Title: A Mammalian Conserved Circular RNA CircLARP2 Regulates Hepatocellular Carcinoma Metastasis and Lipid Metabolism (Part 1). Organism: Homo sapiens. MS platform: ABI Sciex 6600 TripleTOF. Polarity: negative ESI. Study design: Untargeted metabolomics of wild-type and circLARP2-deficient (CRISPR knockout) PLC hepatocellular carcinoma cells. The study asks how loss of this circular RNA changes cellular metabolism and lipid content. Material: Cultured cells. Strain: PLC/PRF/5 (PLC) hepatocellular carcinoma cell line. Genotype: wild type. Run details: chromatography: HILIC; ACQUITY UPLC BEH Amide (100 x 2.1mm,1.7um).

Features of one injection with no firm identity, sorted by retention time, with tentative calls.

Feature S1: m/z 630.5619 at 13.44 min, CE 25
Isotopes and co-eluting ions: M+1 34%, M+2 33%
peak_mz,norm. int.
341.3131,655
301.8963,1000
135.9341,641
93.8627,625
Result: Reads as inorganic or metal-containing ion.

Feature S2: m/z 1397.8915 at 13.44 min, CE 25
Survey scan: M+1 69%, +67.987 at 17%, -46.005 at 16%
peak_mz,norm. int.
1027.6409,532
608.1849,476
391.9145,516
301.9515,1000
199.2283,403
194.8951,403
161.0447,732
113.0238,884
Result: Ion formula probably C70H129N2O25-. A better scan would help confirm this.

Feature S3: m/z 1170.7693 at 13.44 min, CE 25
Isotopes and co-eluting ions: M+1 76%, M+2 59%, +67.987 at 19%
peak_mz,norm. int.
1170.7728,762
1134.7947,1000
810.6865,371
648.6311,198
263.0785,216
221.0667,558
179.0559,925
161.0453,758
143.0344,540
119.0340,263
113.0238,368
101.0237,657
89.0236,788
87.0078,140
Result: Tentatively CCCCCCCCCCCCCC=CC(O)C(COC1OC(COC2OC(CO)C(OC3OC(CO)C(O)C(O)C3O)C(O)C2O)C(O)C(O)C1O)NC(=O)CCCCCCCCCCCCCCCCCCCCCCC or a related isomer (C60H113NO18, [M+Cl]-).
Fragment ions: m/z 101.0237 C4H5O3-; m/z 113.0238 C5H5O3-; m/z 143.0344 C6H7O4-; m/z 161.0453 C6H9O5-; m/z 179.0559 C6H11O6-; m/z 221.0667 C8H13O7-; m/z 263.0785 C10H15O8-; m/z 810.6865 C48H92NO8-; m/z 1134.7947 C60H112NO18- loss of HCl; m/z 1170.7728 C60H113ClNO18- precursor
Candidates for C60H113NO18 [M+Cl]-, with the chance of each: CCCCCCCCCCCCCC=CC(O)C(COC1OC(CO)C(OC2OC(CO)C(OC3OC(CO)C(O)C(O)C3O)C(O)C2O)C(O)C1O)NC(=O)CCCCCCCCCCCCCCCCCCCCCCC: 13%; CCCCCCCCCCCCCC=CC(O)C(COC1OC(COC2OC(CO)C(OC3OC(CO)C(O)C(O)C3O)C(O)C2O)C(O)C(O)C1O)NC(=O)CCCCCCCCCCCCCCCCCCCCCCC: 9%; none of these: 78%

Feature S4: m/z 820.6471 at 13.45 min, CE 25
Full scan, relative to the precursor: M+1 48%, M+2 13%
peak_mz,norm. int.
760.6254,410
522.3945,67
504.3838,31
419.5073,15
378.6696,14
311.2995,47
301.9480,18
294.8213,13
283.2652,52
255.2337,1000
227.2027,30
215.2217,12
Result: Tentatively the lipid PC O-36:0 (C44H90NO7P, [M+HCOO]-).
Fragment ions: m/z 255.2337 C16H31O2-; m/z 283.2652 C18H35O2-; m/z 522.3945 C27H57NO6P-; m/z 760.6254 C43H87NO7P- loss of C2H4O2

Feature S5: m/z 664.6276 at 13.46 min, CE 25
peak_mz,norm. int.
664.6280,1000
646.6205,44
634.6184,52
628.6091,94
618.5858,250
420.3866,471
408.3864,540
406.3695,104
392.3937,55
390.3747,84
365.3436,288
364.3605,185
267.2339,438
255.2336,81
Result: Tentatively the lipid Cer 42:1;O3 (C42H83NO4, [M-H]-). The spectrum may be mixed.
Fragment ions: m/z 255.2336 C16H31O2-; m/z 267.2339 C17H31O2-; m/z 364.3605 C24H46NO-; m/z 365.3436 C24H45O2-; m/z 390.3747 C26H48NO-; m/z 406.3695 C26H48NO2-; m/z 408.3864 C26H50NO2-; m/z 420.3866 C27H50NO2-; m/z 618.5858 C40H76NO3- loss of C2H6O; m/z 664.6280 C42H82NO4- precursor

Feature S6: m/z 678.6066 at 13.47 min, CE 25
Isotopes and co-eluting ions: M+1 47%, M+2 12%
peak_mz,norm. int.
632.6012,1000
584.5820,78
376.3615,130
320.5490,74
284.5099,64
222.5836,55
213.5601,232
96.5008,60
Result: Composition C42H80NO5-; not identified further.
Fragment ions: m/z 632.6012 C41H78NO3- loss of CH2O2

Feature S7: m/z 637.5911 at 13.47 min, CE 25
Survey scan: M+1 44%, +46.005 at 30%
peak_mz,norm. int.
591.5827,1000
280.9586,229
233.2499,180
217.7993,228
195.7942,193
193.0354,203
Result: Ion formula probably C39H77N2O4-. Some main peaks are unassigned, so the spectrum may be mixed.

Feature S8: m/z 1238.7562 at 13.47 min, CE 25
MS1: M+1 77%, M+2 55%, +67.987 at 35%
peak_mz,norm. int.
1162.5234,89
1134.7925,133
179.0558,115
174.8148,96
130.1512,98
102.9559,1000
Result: Ion formula probably C61H114ClNNaO20-. Another ion of the same compound would help confirm this.

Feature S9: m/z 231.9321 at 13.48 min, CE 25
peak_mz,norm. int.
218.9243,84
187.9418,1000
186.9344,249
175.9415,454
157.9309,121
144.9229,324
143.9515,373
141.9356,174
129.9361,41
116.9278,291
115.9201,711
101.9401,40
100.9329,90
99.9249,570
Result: Reads as inorganic or metal-containing ion.

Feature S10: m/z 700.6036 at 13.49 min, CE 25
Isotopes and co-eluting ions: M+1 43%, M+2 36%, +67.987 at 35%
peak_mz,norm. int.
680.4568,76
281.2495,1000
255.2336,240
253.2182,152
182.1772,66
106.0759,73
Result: Tentatively the lipid Cer 42:1;O3 (C42H83NO4, [M+Cl]-). Another ion of the same compound would help confirm this.
Fragment ions: m/z 253.2182 C16H29O2-; m/z 255.2336 C16H31O2-; m/z 281.2495 C18H33O2-

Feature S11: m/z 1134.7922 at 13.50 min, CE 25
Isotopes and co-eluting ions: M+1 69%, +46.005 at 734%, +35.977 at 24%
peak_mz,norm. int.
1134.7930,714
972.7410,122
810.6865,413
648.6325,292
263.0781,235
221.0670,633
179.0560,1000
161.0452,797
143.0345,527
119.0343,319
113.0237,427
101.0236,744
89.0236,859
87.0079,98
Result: Tentatively CCCCCCCCCCCCCC=CC(O)C(COC1OC(COC2OC(CO)C(OC3OC(CO)C(O)C(O)C3O)C(O)C2O)C(O)C(O)C1O)NC(=O)CCCCCCCCCCCCCCCCCCCCCCC or a related isomer (C60H113NO18, [M-H]-). Likely class: Sphingolipids. Another ion of the same compound would help confirm this.
Fragment ions: m/z 143.0345 C6H7O4-; m/z 161.0452 C6H9O5-; m/z 179.0560 C6H11O6-; m/z 221.0670 C8H13O7-; m/z 263.0781 C10H15O8-; m/z 648.6325 C42H82NO3-; m/z 810.6865 C48H92NO8-; m/z 972.7410 C54H102NO13-; m/z 1134.7930 C60H112NO18- precursor

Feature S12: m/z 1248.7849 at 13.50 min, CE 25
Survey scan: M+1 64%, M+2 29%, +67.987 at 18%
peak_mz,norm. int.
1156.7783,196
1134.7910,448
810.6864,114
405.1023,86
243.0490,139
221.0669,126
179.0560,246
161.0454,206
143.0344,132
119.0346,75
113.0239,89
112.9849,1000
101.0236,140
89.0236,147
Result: Composition C62H115NNaO22-; not identified further. Another ion of the same compound would help confirm this.
Fragment ions: m/z 113.0239 C5H5O3-; m/z 119.0346 C4H7O4-; m/z 161.0454 C6H9O5-; m/z 179.0560 C6H11O6-; m/z 221.0669 C8H13O7-; m/z 243.0490 C8H12NaO7-; m/z 405.1023 C14H22NaO12-; m/z 810.6864 C48H92NO8-; m/z 1156.7783 C62H110NO18- loss of H5NaO4

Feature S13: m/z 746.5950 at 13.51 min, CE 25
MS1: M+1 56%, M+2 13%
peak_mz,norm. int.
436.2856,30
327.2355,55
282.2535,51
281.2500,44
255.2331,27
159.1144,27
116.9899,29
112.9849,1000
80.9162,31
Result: Composition C43H79F3NO5-; not identified further. Another ion of the same compound would help confirm this.

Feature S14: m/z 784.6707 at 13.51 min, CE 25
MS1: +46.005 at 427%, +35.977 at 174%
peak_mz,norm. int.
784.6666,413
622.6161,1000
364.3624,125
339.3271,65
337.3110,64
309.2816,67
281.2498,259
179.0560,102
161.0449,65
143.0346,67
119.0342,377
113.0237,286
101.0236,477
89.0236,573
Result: C46H90NO8-; most likely C46H91NO8 as [M-H]-. No structure assigned.

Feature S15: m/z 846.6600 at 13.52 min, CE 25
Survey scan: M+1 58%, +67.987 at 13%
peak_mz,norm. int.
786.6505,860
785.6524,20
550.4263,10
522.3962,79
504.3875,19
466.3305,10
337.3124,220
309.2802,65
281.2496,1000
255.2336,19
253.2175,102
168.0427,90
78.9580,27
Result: Tentatively the lipid PC O-38:1 (C46H92NO7P, [M+HCOO]-).
Fragment ions: m/z 168.0427 C4H11NO4P-; m/z 253.2175 C16H29O2-; m/z 281.2496 C18H33O2-; m/z 309.2802 C20H37O2-; m/z 337.3124 C22H41O2-

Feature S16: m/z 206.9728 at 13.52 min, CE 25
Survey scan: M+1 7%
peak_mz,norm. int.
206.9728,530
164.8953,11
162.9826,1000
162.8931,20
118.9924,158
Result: Reads as inorganic or metal-containing ion.

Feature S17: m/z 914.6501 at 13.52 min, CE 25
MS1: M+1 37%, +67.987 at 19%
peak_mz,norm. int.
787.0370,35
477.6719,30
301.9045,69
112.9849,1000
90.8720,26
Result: Ion formula probably C48H94NNaO11P-. Another ion of the same compound would help confirm this.

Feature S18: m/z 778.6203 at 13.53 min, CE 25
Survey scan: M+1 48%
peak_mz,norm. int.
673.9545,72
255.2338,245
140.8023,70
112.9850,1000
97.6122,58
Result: Tentatively the lipid Cer 42:1;O3 (C42H83NO4, [M+CF3COO]-). Another ion of the same compound would help confirm this.
Fragment ions: m/z 112.9850 C2F3O2-; m/z 255.2338 C16H31O2-

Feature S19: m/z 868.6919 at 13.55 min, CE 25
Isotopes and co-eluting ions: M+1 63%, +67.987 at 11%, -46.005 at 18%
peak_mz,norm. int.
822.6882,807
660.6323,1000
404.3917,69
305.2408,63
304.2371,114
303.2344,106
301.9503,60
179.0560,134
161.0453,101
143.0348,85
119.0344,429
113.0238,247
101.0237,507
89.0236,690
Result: Composition C50H94NO10-; not identified further.

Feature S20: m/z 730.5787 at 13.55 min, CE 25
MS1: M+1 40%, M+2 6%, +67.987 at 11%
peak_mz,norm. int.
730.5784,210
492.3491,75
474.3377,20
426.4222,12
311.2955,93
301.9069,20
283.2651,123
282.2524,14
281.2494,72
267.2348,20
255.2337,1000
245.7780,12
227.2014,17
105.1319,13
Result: C41H81NO7P-; most likely C41H82NO7P as [M-H]-. No structure assigned. Likely class: Glycerophospholipids.
Fragment ions: m/z 255.2337 C16H31O2-; m/z 281.2494 C18H33O2-; m/z 283.2651 C18H35O2-; m/z 730.5784 C41H81NO7P- precursor

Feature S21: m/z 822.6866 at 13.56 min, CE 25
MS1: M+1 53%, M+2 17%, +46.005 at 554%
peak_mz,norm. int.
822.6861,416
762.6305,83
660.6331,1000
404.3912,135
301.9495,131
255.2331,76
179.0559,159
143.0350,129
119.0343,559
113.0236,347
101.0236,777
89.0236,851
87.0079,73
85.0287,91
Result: [M-H]- of HexCer 43:2;O2, C49H93NO8.

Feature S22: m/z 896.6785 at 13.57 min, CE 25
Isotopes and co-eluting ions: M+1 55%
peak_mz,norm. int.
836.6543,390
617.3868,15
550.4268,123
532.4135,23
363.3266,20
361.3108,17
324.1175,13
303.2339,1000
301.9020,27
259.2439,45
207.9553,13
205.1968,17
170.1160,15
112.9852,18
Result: Likely the lipid PC O-42:4 (C50H94NO7P, [M+HCOO]-).
Fragment ions: m/z 259.2439 C19H31-; m/z 303.2339 C20H31O2-; m/z 550.4268 C29H61NO6P-; m/z 836.6543 C49H91NO7P- loss of C2H4O2

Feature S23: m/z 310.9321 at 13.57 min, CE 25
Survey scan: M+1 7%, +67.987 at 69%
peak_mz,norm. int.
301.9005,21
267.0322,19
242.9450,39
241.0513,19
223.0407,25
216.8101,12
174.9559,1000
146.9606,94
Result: Reads as inorganic or metal-containing ion.

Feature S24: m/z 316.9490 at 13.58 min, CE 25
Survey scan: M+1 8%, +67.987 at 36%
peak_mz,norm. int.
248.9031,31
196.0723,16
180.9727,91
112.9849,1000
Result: Reads as inorganic or metal-containing ion.

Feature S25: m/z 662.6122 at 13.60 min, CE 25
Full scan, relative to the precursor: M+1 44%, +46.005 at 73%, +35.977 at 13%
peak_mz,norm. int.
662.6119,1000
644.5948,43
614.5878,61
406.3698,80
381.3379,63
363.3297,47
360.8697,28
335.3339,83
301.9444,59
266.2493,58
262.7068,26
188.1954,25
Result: C42H80NO4-; most likely C42H81NO4 as [M-H]-. No structure assigned.

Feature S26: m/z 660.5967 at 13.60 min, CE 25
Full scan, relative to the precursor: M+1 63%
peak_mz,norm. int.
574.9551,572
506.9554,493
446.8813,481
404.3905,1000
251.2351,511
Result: Ion formula probably C42H78NO4-. Another ion of the same compound would help confirm this.

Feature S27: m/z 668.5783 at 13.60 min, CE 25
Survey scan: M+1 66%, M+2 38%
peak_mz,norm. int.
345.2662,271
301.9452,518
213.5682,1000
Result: Composition C41H79ClNO3-; not identified further. Another ion of the same compound would help confirm this. Some main peaks are unassigned, so the spectrum may be mixed.

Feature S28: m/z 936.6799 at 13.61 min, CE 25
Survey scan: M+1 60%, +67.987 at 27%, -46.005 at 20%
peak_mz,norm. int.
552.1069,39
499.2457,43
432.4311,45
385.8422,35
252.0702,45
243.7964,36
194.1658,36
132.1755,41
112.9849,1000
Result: Ion formula probably C51H93F3NO10-. Another ion of the same compound would help confirm this.

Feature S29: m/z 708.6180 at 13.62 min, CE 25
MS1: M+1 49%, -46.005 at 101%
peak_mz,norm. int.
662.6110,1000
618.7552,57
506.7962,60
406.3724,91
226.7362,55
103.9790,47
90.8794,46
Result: Ion formula probably C43H82NO6-.
Fragment ions: m/z 662.6110 C42H80NO4- loss of CH2O2
